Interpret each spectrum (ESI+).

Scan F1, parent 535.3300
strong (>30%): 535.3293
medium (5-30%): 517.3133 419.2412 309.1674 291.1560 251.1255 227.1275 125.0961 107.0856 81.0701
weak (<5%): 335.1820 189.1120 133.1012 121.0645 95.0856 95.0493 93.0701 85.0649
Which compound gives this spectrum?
Low-mass fragments fit 107.0856 C8H11+, 95.0856 C7H11+, 95.0493 C6H7O+, 93.0701 C7H9+, 85.0649 C5H9O+, 81.0701 C6H9+. No confident formula. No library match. Eluted at 3.9 min.

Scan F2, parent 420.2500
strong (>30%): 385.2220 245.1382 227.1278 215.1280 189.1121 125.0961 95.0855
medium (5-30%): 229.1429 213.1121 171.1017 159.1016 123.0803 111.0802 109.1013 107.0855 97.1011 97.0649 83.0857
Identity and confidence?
Low-mass fragments fit 109.1013 C8H13+, 107.0855 C8H11+, 97.1011 C7H13+, 97.0649 C6H9O+, 95.0855 C7H11+, 83.0857 C6H11+. No confident formula. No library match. Eluted at 3.9 min.

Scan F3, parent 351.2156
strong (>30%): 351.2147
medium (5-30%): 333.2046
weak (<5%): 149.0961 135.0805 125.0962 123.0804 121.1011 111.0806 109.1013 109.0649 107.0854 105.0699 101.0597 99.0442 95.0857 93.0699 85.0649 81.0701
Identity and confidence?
Best ion formula, uncertain: C20H31O5+. Confidence 0.89. Eluted at 3.9 min.
Peak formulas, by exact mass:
351.2147 = C20H31O5+ (precursor)
333.2046 = C20H29O4+
149.0961 = C10H13O+
135.0805 = C9H11O+
111.0806 = C7H11O+
109.1013 = C8H13+
109.0649 = C7H9O+
107.0854 = C8H11+
105.0699 = C8H9+
101.0597 = C5H9O2+
99.0442 = C5H7O2+
95.0857 = C7H11+
93.0699 = C7H9+
85.0649 = C5H9O+
81.0701 = C6H9+
Candidates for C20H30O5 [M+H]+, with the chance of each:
Chalcolactone, CC1CC(C)C(O)C(C)C(=O)CC(=O)OC(C)C(C)C=CC=CC1=O, p=16%
something else, p=84%

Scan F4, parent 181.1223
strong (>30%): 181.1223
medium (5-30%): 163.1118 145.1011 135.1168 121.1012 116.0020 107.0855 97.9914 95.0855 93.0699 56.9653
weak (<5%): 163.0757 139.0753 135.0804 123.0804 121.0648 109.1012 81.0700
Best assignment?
[M+H]+ of C11H16O2; best candidate, uncertain: Dihydroactinidiolide, CC1(C)CCCC2(C)OC(=O)C=C12. Confidence 0.53. Eluted at 3.8 min.
Peak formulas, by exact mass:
181.1223 = C11H17O2+ (precursor)
163.1118 = C11H15O+
145.1011 = C11H13+
139.0753 = C8H11O2+
135.0804 = C9H11O+
121.0648 = C8H9O+
109.1012 = C8H13+
107.0855 = C8H11+
95.0855 = C7H11+
93.0699 = C7H9+
81.0700 = C6H9+
Candidates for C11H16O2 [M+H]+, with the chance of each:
Dihydroactinidiolide, CC1(C)CCCC2(C)OC(=O)C=C12, p=53%
6,6,8-trimethyl-2-oxabicyclo[3.3.1]non-7-en-3-one, CC1=CC(C)(C)C2CC(=O)OC1C2, p=3%
5-(but-3-en-1-yl)-3-propylfuran-2(5H)-one, C=CCCC1C=C(CCC)C(=O)O1, p=3%
something else, p=41%

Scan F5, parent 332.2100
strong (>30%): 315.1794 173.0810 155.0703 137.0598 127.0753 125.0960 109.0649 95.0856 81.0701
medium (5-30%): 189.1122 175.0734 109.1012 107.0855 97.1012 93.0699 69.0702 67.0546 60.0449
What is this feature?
Low-mass fragments fit 109.1012 C8H13+, 107.0855 C8H11+, 97.1012 C7H13+, 95.0856 C7H11+, 93.0699 C7H9+, 81.0701 C6H9+, 69.0702 C5H9+, 67.0546 C5H7+, 60.0449 C2H6NO+. No confident formula. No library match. Eluted at 3.9 min.

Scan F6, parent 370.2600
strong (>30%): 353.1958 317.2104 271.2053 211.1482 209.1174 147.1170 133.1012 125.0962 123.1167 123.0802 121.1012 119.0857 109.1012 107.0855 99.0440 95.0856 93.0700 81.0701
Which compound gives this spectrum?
Best ion formula, uncertain: C20H36NO5+. Confidence 0.59. Eluted at 3.9 min.
Peak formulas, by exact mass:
317.2104 = C20H29O3+
271.2053 = C19H27O+
209.1174 = C12H17O3+
147.1170 = C11H15+
123.1167 = C9H15+
119.0857 = C9H11+
109.1012 = C8H13+
107.0855 = C8H11+
99.0440 = C5H7O2+
95.0856 = C7H11+
93.0700 = C7H9+
81.0701 = C6H9+

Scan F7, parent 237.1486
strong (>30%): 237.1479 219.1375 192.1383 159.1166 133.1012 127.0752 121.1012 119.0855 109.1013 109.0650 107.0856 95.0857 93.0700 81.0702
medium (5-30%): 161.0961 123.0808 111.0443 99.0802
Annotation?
Ion C14H21O3+, likely [M+H]+ of C14H20O3; structure open. Confidence 0.85. Eluted at 3.8 min.
Peak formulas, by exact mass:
237.1479 = C14H21O3+ (precursor)
219.1375 = C14H19O2+
161.0961 = C11H13O+
159.1166 = C12H15+
127.0752 = C7H11O2+
119.0855 = C9H11+
111.0443 = C6H7O2+
109.1013 = C8H13+
109.0650 = C7H9O+
107.0856 = C8H11+
99.0802 = C6H11O+
95.0857 = C7H11+
93.0700 = C7H9+
81.0702 = C6H9+

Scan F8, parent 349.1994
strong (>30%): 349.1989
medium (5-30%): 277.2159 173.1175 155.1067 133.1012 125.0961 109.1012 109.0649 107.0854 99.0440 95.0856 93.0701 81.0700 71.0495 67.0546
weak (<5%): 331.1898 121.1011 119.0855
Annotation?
Best ion formula, uncertain: C18H30NaO5+. Confidence 0.67. Eluted at 3.9 min.
Peak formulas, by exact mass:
349.1989 = C18H30NaO5+ (precursor)
331.1898 = C18H28NaO4+
173.1175 = C9H17O3+
155.1067 = C9H15O2+
119.0855 = C9H11+
109.1012 = C8H13+
109.0649 = C7H9O+
107.0854 = C8H11+
99.0440 = C5H7O2+
95.0856 = C7H11+
93.0701 = C7H9+
81.0700 = C6H9+
71.0495 = C4H7O+
67.0546 = C5H7+

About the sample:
Source: Homo sapiens
Acquired on: Q Exactive
Study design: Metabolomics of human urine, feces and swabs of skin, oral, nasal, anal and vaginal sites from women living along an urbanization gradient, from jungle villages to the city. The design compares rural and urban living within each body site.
Preparation in this study: Dry swabs extracted with ethanol-water (9:1) or methanol for urine, with sulfa drug internal standards; reverse-phase C18 LC-MS, positive electrospray, Q Exactive.
Material: anal region
Extract: ethanol-water (9:1)
Clinical group: healthy
Method: C18 positive ESI, Q Exactive
Title: Amerindians UrbanizationGradient
